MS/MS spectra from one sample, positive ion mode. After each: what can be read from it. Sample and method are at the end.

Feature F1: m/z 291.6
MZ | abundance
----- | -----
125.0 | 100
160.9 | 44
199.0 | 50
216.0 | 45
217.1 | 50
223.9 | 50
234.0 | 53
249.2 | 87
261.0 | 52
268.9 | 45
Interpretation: Reads as inorganic or metal-containing ion. It comes off at 6.0 min.

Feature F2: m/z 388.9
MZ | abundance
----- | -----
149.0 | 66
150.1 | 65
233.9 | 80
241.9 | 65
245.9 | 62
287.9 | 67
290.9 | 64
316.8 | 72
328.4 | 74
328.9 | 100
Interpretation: Reads as inorganic or metal-containing ion. It comes off at 5.3 min.

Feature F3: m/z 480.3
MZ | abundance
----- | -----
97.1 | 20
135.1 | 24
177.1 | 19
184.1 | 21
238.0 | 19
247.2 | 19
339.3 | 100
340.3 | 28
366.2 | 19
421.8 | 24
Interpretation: The ion is C23H47NO7P+. A better scan would help confirm this. It comes off at 6.3 min.

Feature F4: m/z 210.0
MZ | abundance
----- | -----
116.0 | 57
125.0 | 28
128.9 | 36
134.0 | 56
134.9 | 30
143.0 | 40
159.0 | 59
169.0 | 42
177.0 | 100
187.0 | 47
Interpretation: Reads as inorganic or metal-containing ion. It comes off at 5.7 min.

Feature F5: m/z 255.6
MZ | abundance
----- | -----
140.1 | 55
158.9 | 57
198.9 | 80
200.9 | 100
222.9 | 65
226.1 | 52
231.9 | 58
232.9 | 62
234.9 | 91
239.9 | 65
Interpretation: Reads as inorganic or metal-containing ion. It comes off at 6.2 min.

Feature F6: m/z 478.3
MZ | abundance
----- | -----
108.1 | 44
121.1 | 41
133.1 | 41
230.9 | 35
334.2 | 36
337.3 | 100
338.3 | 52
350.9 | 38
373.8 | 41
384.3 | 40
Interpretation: Ion formula probably C23H45NO7P+. A better scan would help confirm this. It comes off at 5.9 min.

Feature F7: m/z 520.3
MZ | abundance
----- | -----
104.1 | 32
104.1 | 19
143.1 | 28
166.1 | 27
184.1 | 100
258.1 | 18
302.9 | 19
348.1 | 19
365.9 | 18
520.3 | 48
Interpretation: Ion formula probably C26H51NO7P+. A better scan would help confirm this. It comes off at 6.1 min.

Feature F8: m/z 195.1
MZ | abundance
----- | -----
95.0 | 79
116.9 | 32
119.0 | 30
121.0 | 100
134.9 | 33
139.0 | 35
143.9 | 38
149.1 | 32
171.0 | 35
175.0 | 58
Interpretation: Ion formula probably C11H15O3+. A better scan would help confirm this. It comes off at 5.6 min.

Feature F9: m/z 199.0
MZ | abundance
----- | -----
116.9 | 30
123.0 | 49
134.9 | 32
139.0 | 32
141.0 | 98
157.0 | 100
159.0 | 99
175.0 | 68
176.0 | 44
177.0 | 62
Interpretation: Reads as inorganic or metal-containing ion. It comes off at 5.7 min.

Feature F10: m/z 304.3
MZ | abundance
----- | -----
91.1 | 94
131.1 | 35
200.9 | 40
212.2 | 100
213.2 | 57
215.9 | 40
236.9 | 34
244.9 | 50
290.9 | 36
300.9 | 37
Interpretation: Ion formula probably C21H38N+. A better scan would help confirm this. It comes off at 6.1 min.

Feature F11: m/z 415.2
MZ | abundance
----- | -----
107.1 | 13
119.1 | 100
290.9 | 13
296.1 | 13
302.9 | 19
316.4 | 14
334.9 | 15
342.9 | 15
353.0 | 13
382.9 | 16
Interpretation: Ion formula probably C24H31O6+. A better scan would help confirm this. It comes off at 5.5 min.

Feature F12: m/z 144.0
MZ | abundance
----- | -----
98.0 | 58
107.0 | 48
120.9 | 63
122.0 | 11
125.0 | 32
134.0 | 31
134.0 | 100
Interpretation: Reads as inorganic or metal-containing ion. A better scan would help confirm this. It comes off at 5.5 min.

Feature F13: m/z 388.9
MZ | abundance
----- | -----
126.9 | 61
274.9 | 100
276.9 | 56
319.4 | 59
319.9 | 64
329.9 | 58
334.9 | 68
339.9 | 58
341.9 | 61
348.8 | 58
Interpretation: Reads as inorganic or metal-containing ion. It comes off at 5.7 min.

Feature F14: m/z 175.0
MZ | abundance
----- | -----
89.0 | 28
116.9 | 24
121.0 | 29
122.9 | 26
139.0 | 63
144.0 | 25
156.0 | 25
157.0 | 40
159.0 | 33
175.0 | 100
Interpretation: Reads as inorganic or metal-containing ion. It comes off at 5.3 min.

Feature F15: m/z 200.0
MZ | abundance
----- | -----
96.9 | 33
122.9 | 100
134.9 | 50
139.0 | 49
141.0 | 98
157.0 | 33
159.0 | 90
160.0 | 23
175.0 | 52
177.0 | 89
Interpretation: Reads as inorganic or metal-containing ion. It comes off at 5.9 min.

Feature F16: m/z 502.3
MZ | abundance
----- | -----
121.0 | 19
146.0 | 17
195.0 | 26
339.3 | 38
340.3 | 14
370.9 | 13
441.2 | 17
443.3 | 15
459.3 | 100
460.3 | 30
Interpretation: Tentatively the lipid LPE 18:1 (C23H46NO7P, [M+Na]+). A better scan would help confirm this. It comes off at 6.3 min.

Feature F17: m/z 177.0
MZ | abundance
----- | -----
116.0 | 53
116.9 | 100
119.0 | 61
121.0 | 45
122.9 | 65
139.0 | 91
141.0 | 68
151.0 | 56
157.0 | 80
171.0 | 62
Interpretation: Reads as inorganic or metal-containing ion. It comes off at 5.2 min.

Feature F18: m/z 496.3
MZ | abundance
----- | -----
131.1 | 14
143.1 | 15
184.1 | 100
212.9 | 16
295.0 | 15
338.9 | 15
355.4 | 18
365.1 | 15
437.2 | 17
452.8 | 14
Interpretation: Ion formula probably C24H51NO7P+. A better scan would help confirm this. It comes off at 6.2 min.

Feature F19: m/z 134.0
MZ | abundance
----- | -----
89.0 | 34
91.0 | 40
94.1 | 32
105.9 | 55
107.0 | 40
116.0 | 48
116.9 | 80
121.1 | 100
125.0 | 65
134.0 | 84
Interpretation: Reads as inorganic or metal-containing ion. It comes off at 5.5 min.

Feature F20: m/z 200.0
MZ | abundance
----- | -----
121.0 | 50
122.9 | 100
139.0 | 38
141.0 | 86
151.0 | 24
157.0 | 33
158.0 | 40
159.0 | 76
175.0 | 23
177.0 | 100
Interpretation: Reads as inorganic or metal-containing ion. It comes off at 5.3 min.

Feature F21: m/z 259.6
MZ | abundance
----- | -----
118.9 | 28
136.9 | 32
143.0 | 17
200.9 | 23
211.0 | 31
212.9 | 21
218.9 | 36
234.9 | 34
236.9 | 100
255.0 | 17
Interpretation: Reads as inorganic or metal-containing ion. It comes off at 6.2 min.

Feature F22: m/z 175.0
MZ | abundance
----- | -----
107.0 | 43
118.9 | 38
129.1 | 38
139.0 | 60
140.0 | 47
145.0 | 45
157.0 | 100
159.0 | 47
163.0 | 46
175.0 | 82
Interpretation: Reads as inorganic or metal-containing ion. It comes off at 5.8 min.

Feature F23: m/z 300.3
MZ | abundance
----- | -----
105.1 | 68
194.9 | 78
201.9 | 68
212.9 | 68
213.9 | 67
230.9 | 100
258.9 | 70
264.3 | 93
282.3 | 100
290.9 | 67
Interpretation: Ion formula probably C18H38NO2+. A better scan would help confirm this. It comes off at 5.9 min.

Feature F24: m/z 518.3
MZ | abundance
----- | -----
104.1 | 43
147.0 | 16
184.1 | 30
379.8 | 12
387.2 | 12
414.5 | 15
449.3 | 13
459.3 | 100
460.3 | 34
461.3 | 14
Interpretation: Tentatively the lipid LPC 16:0 (C24H50NO7P, [M+Na]+). It comes off at 6.3 min.

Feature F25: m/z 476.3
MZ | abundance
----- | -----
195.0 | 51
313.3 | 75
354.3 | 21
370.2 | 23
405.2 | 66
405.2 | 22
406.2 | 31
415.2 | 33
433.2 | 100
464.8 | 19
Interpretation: Ion formula probably C21H44NNaO7P+. A better scan would help confirm this. It comes off at 6.2 min.

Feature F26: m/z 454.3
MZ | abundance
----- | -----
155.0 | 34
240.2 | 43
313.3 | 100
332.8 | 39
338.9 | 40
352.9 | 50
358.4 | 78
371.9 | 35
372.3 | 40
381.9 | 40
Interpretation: Ion formula probably C21H45NO7P+. A better scan would help confirm this. It comes off at 6.2 min.

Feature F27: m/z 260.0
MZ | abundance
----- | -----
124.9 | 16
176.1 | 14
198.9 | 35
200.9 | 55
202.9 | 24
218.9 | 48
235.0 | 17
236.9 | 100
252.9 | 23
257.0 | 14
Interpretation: Reads as inorganic or metal-containing ion. It comes off at 5.5 min.

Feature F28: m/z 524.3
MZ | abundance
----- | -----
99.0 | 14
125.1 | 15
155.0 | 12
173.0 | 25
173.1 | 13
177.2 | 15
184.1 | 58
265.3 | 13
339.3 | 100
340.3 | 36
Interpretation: Tentatively the lipid LPS 18:1 (C24H46NO9P, [M+H]+). It comes off at 6.3 min.

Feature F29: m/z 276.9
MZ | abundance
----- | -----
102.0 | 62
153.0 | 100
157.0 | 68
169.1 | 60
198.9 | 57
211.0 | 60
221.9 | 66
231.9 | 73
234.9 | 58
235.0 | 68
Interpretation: Reads as inorganic or metal-containing ion. It comes off at 5.7 min.

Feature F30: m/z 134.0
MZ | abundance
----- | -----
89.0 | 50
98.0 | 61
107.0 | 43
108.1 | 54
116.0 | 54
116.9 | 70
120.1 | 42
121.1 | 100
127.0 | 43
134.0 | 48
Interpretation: Reads as inorganic or metal-containing ion. A better scan would help confirm this. It comes off at 6.0 min.

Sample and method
Organism: Homo sapiens
Mass spectrometer: maXis
Study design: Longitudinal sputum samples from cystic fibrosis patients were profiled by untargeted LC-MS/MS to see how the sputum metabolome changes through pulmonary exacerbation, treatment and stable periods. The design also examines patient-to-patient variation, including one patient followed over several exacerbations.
This injection: material: sputum; extract: ethyl acetate then methanol; method: Bruker maXis qTOF, positive mode, LC-MS/MS; clinical group: cystic fibrosis
Data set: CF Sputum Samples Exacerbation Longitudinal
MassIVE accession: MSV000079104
